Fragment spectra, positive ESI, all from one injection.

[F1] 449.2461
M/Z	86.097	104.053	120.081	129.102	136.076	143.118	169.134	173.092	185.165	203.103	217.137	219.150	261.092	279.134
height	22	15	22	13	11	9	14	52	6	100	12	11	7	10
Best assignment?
Small ions: 173.092 C7H13N2O3+, 169.134 C9H17N2O+, 143.118 C7H15N2O+, 136.076 C8H10NO+, 129.102 C6H13N2O+, 120.081 C8H10N+, 86.097 C5H12N+. Often a marker: 120.081 (phenylalanine immonium), 86.097 (leucine or isoleucine immonium); isomers are possible. Tentative formulas, best first: C24H37N2O4S+ (97% of fragment height). Eluted at 1.7 min.

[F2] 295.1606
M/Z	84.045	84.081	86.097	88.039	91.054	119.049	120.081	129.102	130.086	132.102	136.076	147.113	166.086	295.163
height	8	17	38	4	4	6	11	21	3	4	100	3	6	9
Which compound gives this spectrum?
Small ions: 136.076 C8H10NO+, 129.102 C6H13N2O+, 120.081 C8H10N+, 86.097 C5H12N+, 84.081 C5H10N+, 84.045 C4H6NO+. Often a marker: 136.076 (tyrosine immonium), 86.097 (leucine or isoleucine immonium), 84.081 (lysine or pipecolate immonium); isomers are possible. Eluted at 1.8 min.

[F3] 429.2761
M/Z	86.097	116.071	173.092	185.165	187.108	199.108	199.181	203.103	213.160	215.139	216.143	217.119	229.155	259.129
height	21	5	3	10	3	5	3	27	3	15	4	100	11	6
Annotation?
Small ions: 116.071 C5H10NO2+, 86.097 C5H12N+. Often a marker: 86.097 (leucine or isoleucine immonium); isomers are possible. Tentative formulas, best first: C25H37N2O4+ (92% of fragment height). Eluted at 1.8 min.

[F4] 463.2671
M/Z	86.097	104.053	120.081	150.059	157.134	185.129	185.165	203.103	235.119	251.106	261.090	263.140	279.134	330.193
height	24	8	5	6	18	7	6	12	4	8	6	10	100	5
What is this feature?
Small ions: 157.134 C8H17N2O+, 86.097 C5H12N+. Often a marker: 86.097 (leucine or isoleucine immonium); isomers are possible. Tentative formulas, best first: C22H35N6O5+ (87% of fragment height). Eluted at 2.2 min.

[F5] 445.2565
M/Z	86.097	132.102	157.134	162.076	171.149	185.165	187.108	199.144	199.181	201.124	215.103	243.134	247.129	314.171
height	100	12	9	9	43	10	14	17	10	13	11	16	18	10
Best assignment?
Small ions: 157.134 C8H17N2O+, 132.102 C6H14NO2+, 86.097 C5H12N+. Often a marker: 86.097 (leucine or isoleucine immonium); isomers are possible. Tentative formulas, best first: C21H37N2O8+ (100% of fragment height). Eluted at 2.2 min.

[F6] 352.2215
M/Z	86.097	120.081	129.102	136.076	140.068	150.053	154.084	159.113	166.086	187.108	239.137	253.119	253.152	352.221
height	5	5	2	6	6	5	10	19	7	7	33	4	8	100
assignment	C5H12N+	C8H10N+	C6H13N2O+	C8H10NO+	C5H11NNaO2+	C6H9NNaO2+	C6H13NNaO2+ (C10H18N2O2 lost)	C7H15N2O2+ (C9H16NNaO2 lost)	C9H12NO2+ (C7H19N2NaO2 lost)	C8H15N2O3+ (C8H16NNaO lost)	C10H20N2NaO3+ (C6H11NO lost)	-	C11H22N2NaO3+ (C5H9NO lost)	C16H31N3NaO4+ precursor
Annotation?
Tentative composition C16H31N3NaO4+. Estimated probability 0.66. Eluted at 2.2 min.

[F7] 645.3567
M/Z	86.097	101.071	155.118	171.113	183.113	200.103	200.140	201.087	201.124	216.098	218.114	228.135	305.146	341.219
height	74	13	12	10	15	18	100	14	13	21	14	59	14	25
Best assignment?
Small ions: 171.113 C8H15N2O2+, 101.071 C4H9N2O+, 86.097 C5H12N+. Often a marker: 86.097 (leucine or isoleucine immonium); isomers are possible. Eluted at 2.3 min.

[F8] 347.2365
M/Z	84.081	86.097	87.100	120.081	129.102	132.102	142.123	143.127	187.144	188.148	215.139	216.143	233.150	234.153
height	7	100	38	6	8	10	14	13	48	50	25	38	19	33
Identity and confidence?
Small ions: 142.123 C8H16NO+, 132.102 C6H14NO2+, 120.081 C8H10N+, 86.097 C5H12N+, 84.081 C5H10N+. Often a marker: 86.097 (leucine or isoleucine immonium); isomers are possible. Tentative formulas, best first: C17H35N2O3S+ (78% of fragment height). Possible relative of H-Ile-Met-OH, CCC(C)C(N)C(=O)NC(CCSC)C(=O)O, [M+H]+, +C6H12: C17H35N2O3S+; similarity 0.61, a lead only. Eluted at 2.4 min.

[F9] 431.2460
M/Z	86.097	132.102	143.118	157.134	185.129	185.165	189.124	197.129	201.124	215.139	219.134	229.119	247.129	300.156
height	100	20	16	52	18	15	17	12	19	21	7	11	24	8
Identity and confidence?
Small ions: 157.134 C8H17N2O+, 143.118 C7H15N2O+, 132.102 C6H14NO2+, 86.097 C5H12N+. Often a marker: 86.097 (leucine or isoleucine immonium); isomers are possible. Eluted at 2.4 min.

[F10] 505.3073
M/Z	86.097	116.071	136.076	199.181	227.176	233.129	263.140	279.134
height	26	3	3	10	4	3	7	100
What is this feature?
Tentative formulas, best first: C31H41N2O4+ (100% of fragment height). Top candidate: [M+H]+ of C31H40N2O4. Assuming C31H41N2O4+: fragments: 279.134 C14H19N2O4+, 263.140 C14H19N2O3+, 227.176 C12H23N2O2+, 199.181 C11H23N2O+, 86.097 C5H12N+. Eluted at 2.6 min.

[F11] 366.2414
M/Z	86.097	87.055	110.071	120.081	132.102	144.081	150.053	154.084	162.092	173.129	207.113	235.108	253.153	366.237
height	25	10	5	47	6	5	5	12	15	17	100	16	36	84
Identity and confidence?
Small ions: 173.129 C8H17N2O2+, 144.081 C10H10N+, 132.102 C6H14NO2+, 120.081 C8H10N+, 110.071 C5H8N3+, 87.055 C3H7N2O+, 86.097 C5H12N+. Often a marker: 120.081 (phenylalanine immonium), 86.097 (leucine or isoleucine immonium); isomers are possible. Eluted at 2.6 min.

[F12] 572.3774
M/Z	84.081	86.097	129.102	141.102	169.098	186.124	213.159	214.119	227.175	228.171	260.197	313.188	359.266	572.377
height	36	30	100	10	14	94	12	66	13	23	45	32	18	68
assignment	C5H10N+	C5H12N+	C6H13N2O+	C7H13N2O+	C8H13N2O2+	C8H16N3O2+	C11H21N2O2+	C9H16N3O3+	C12H23N2O2+	C11H22N3O2+	C12H26N3O3+	C14H25N4O4+	C17H35N4O4+	C26H50N7O7+ precursor
Which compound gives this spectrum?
Tentative composition C26H50N7O7+. Estimated probability 0.59. Eluted at 2.7 min.

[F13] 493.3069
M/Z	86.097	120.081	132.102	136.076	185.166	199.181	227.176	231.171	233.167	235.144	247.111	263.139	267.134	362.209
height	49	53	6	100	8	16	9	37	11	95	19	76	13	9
assignment	C5H12N+	C8H10N+	C6H14NO2+	C8H10NO+	C10H21N2O+	C11H23N2O+	C12H23N2O2+	C11H23N2O3+	-	C13H19N2O2+	-	C14H19N2O3+	C13H19N2O4+	-
Annotation?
Tentative composition C22H45N4O6S+. This ion alone may not settle the call. Estimated probability 0.79. Eluted at 2.7 min.

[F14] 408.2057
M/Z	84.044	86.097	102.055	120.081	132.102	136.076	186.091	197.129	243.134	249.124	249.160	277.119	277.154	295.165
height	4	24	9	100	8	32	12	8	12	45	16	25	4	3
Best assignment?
Small ions: 136.076 C8H10NO+, 132.102 C6H14NO2+, 120.081 C8H10N+, 102.055 C4H8NO2+, 86.097 C5H12N+. Often a marker: 136.076 (tyrosine immonium), 120.081 (phenylalanine immonium), 86.097 (leucine or isoleucine immonium); isomers are possible. Tentative formulas, best first: C20H31N3O4P+ (98% of fragment height). Eluted at 2.7 min.

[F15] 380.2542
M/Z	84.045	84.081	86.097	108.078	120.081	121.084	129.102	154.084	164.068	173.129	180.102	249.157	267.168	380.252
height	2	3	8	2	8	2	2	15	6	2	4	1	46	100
assignment	-	C5H10N+	C5H12N+	-	C8H10N+	-	C6H13N2O+	C6H13NNaO2+	C7H11NNaO2+	C8H17N2O2+	C10H14NO2+	-	C12H24N2NaO3+ (C6H11NO lost)	C18H35N3NaO4+ precursor
Which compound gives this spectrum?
C18H35N3NaO4+; most likely C18H35N3O4 as [M+Na]+. No structure assigned. Estimated probability 0.89. Eluted at 2.8 min.

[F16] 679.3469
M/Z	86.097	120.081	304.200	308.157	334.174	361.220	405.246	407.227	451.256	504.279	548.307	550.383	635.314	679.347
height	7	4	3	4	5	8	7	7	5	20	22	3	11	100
assignment	C5H12N+	C8H10N+	C15H27N3NaO2+	-	C15H25N3NaO4+	-	-	-	-	-	-	-	-	C30H52N6NaO8S+ precursor
Annotation?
Tentative composition C30H52N6NaO8S+. This ion alone may not settle the call. Estimated probability 0.72. Eluted at 2.8 min.

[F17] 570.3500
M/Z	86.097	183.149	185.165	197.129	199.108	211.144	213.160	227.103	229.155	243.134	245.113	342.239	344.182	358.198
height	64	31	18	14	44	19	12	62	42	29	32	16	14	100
assignment	C5H12N+	C10H19N2O+	C10H21N2O+	C10H17N2O2+	C9H15N2O3+	C11H19N2O2+	C11H21N2O2+	C10H15N2O4+	C11H21N2O3+	C11H19N2O4+	C10H17N2O5+	C17H32N3O4+	C15H26N3O6+	C16H28N3O6+
Best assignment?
Tentatively CC(C)CC(NC(=O)C(CC(C)C)NC(=O)C1CCCN1C(=O)C(N)C(C)C)C(=O)NC(CCC(=O)O)C(=O)O or a related isomer (C27H47N5O8, [M+H]+). Estimated probability 0.51. Eluted at 2.8 min.

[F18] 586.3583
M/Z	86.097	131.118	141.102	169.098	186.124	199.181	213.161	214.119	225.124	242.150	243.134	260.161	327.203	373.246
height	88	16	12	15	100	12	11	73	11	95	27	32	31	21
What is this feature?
Small ions: 169.098 C8H13N2O2+, 86.097 C5H12N+. Often a marker: 86.097 (leucine or isoleucine immonium); isomers are possible. Eluted at 2.8 min.

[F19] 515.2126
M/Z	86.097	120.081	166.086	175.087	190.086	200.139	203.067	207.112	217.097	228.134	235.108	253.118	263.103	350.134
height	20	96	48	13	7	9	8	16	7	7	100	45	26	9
assignment	C5H12N+	C8H10N+	C9H12NO2+	C10H11N2O+	C11H12NO2+	C9H18N3O2+	C7H11N2O5+	C11H15N2O2+	C12H13N2O2+	C10H18N3O3+	C12H15N2O3+	C12H17N2O4+	C13H15N2O4+	C16H20N3O6+ (C9H11NO2 lost)
Annotation?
C25H31N4O8+; most likely C25H30N4O8 as [M+H]+. No structure assigned. Likely class: Polypeptides. Estimated probability 0.87. Eluted at 2.8 min.
Structure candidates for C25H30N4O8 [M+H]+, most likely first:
- 20% NC(Cc1ccccc1)C(=O)NC(CC(=O)O)C(=O)NC(CO)C(=O)NC(Cc1ccccc1)C(=O)O (in silico)
- 80% not listed

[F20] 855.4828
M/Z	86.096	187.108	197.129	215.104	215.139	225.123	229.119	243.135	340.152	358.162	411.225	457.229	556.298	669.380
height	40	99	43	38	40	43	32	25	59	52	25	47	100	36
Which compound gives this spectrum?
Small ions: 86.096 C5H12N+. Often a marker: 86.096 (leucine or isoleucine immonium); isomers are possible. Eluted at 2.9 min.

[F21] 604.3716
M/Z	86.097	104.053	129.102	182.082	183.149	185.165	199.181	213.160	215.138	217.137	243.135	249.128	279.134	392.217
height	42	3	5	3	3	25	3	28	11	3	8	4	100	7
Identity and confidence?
Small ions: 86.097 C5H12N+. Often a marker: 86.097 (leucine or isoleucine immonium); isomers are possible. Eluted at 2.9 min.

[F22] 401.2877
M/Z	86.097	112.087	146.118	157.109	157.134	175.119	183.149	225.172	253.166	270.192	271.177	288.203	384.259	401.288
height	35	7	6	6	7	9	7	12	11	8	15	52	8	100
assignment	C5H12N+	C5H10N3+	C7H16NO2+	C6H13N4O+	C8H17N2O+	C6H15N4O2+	C10H19N2O+	C11H21N4O+ (C7H16N2O3 lost)	C12H21N4O2+ (C6H16N2O2 lost)	C12H24N5O2+ (C6H13NO2 lost)	C12H23N4O3+ (C6H14N2O lost)	C12H26N5O3+ (C6H11NO lost)	-	C18H37N6O4+ precursor
Which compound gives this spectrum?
[M+H]+ of C18H36N6O4; probably isoleucylleucylarginine, CCC(C)C(N)C(=O)NC(CC(C)C)C(=O)NC(CCCN=C(N)N)C(=O)O or a near isomer. Likely class: Polypeptides. Estimated probability 0.86. Eluted at 2.9 min.

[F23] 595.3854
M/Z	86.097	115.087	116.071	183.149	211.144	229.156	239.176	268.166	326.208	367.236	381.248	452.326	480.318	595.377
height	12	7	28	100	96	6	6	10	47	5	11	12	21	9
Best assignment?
Small ions: 116.071 C5H10NO2+, 115.087 C5H11N2O+, 86.097 C5H12N+. Eluted at 3.0 min.

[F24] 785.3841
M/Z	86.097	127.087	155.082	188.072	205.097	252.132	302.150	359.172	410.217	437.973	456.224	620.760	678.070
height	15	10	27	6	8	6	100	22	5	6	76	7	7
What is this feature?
Small ions: 127.087 C6H11N2O+, 86.097 C5H12N+. Often a marker: 86.097 (leucine or isoleucine immonium); isomers are possible. Eluted at 3.0 min.

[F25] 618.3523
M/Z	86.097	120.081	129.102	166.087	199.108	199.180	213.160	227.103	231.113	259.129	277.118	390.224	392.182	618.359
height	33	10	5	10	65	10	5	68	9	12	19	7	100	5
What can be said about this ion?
Small ions: 120.081 C8H10N+, 86.097 C5H12N+. Often a marker: 86.097 (leucine or isoleucine immonium); isomers are possible. Eluted at 3.0 min.

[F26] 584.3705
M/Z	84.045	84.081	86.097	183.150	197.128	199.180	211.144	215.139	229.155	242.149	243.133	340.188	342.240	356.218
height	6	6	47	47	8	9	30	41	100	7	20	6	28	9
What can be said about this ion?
Small ions: 86.097 C5H12N+, 84.081 C5H10N+, 84.045 C4H6NO+. Often a marker: 86.097 (leucine or isoleucine immonium); isomers are possible. Tentative formulas, best first: C33H50N3O6+ (94% of fragment height). Eluted at 3.0 min.

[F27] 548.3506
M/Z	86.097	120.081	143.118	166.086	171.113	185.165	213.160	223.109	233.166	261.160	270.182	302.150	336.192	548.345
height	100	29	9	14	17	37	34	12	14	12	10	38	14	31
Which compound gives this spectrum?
Small ions: 143.118 C7H15N2O+, 120.081 C8H10N+, 86.097 C5H12N+. Often a marker: 120.081 (phenylalanine immonium), 86.097 (leucine or isoleucine immonium); isomers are possible. Eluted at 3.2 min.

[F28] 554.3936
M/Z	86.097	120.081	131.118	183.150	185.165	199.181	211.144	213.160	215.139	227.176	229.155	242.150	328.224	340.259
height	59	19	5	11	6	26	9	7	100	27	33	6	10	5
assignment	C5H12N+	C8H10N+	C6H15N2O+	C10H19N2O+	C10H21N2O+	C11H23N2O+	C11H19N2O2+	C11H21N2O2+	C10H19N2O3+	C12H23N2O2+	C11H21N2O3+	C11H20N3O3+	C16H30N3O4+	C18H34N3O3+
What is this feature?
C28H52N5O6+; most likely C28H51N5O6 as [M+H]+. No structure assigned. Likely class: Polypeptides. Estimated probability 0.89. Eluted at 3.2 min.

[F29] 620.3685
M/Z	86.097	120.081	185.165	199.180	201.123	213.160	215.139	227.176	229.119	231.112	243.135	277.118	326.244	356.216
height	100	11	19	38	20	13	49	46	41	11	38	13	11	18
assignment	C5H12N+	C8H10N+	C10H21N2O+	C11H23N2O+	C9H17N2O3+	C11H21N2O2+	C10H19N2O3+	C12H23N2O2+	C10H17N2O4+	C13H15N2O2+	C11H19N2O4+	C14H17N2O4+	C17H32N3O3+	-
Identity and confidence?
C31H50N5O8+; most likely C31H49N5O8 as [M+H]+. No structure assigned. Estimated probability 0.88. Eluted at 3.2 min.
Structure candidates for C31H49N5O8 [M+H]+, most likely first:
- 12% CC(C)CC(N)C(=O)NC(CC(C)C)C(=O)NC(C(=O)NC(CCC(=O)O)C(=O)NC(Cc1ccccc1)C(=O)O)C(C)C (in silico)
- 3% CC(C)CC(N)C(=O)NC(CC(C)C)C(=O)NC(CCC(=O)O)C(=O)NC(C(=O)NC(Cc1ccccc1)C(=O)O)C(C)C (in silico)
- 3% CCC(C)C(N)C(=O)NC(C(=O)NC(C(=O)NC(CCC(=O)O)C(=O)NC(Cc1ccccc1)C(=O)O)C(C)C)C(C)CC (in silico)
- 82% not listed

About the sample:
Organism or sample type: Bacillus subtilis
Acquired on: Q Exactive
Study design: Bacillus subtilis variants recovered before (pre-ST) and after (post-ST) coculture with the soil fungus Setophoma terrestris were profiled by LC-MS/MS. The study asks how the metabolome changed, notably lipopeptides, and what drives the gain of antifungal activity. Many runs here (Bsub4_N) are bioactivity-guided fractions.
Dataset: Bacillus-Fungus interaction IV
Tags: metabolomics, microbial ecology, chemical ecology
